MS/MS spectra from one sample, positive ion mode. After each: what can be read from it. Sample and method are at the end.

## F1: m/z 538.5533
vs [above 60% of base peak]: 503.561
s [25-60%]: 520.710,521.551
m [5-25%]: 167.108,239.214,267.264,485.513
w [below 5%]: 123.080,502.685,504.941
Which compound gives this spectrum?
Ion formula C35H72NO2+; adduct and structure open. This scan alone may not settle the call. Elutes at 3746 s.

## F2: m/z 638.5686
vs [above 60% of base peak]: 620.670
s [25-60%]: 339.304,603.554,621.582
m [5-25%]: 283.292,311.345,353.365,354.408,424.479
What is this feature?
Ion formula C39H76NO5+; adduct and structure open. This scan alone may not settle the call. Much of the strong signal is not assigned to this ion. Elutes at 3748 s.

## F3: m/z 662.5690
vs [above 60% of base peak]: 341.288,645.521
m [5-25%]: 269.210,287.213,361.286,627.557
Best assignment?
Ion formula C41H76NO5+; adduct and structure open. This scan alone may not settle the call. Much of the strong signal is not assigned to this ion. Elutes at 3753 s.

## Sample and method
Source: Homo sapiens
Acquired on: LTQ Orbitrap Velos
Material: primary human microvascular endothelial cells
Extract: MPLEx chloroform phase (lipids)
Time: 24 h
Method: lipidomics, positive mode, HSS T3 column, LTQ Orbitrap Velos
Treatment: icMERS-CoV infection
Study: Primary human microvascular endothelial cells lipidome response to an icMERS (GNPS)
